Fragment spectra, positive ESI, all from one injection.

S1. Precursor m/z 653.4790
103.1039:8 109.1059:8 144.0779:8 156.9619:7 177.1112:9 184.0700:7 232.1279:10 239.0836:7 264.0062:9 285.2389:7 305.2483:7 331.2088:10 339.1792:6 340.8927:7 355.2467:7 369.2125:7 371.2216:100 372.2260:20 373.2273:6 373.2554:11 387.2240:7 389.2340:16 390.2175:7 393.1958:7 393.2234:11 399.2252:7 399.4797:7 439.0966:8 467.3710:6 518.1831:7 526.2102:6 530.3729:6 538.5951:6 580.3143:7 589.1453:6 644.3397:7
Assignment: Tentative formulas, best first: C41H65O6+, score 0.15. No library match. Elutes at 695 s.

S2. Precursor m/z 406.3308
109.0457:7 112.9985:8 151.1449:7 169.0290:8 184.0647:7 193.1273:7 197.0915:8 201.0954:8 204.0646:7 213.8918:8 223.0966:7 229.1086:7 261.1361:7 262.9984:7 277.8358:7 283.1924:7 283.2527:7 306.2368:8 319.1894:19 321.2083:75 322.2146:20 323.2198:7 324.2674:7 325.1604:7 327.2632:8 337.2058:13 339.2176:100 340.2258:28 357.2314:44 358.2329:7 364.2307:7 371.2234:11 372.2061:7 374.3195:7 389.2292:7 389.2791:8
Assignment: Tentative composition C25H44NO3+. Some main peaks are unassigned, so the spectrum may be mixed. Elutes at 696 s.

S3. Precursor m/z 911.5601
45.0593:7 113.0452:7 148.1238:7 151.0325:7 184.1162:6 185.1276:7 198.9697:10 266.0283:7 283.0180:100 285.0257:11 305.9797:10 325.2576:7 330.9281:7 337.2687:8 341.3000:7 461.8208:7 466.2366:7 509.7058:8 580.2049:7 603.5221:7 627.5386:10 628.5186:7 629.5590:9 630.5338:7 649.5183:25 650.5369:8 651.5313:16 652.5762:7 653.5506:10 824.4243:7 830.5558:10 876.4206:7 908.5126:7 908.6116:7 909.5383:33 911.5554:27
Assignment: Ion C47H85NaO13P+, likely [M+Na]+ of C47H85O13P; structure open. Confidence 0.75. Elutes at 777 s.
Peak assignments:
911.5554 = precursor
627.5386 = C36H77NaO4P+
337.2687 = C19H38NaO3+
283.0180 = C6H13NaO9P+
198.9697 = CH4NaO10+

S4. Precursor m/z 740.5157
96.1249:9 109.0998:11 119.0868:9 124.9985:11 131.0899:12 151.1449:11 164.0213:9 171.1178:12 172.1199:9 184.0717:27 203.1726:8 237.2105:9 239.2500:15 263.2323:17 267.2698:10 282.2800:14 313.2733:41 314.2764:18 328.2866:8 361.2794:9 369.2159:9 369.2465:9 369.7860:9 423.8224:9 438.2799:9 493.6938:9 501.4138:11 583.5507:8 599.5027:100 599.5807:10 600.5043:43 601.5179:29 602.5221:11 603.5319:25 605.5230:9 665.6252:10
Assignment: Tentative composition C41H75NO8P+. Confidence 0.75. Elutes at 786 s.
Peak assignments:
603.5319 = C39H71O4+
601.5179 = C39H69O4+
599.5027 = C39H67O4+
369.2159 = C20H34O4P+
313.2733 = C19H37O3+
282.2800 = C18H36NO+
184.0717 = C5H15NO4P+
171.1178 = C13H15+
124.9985 = C2H6O4P+
109.0998 = C8H13+

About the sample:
Sample origin: Homo sapiens
Instrument: maXis
Sample: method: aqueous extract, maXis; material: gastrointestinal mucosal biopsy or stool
Study: Human dataset
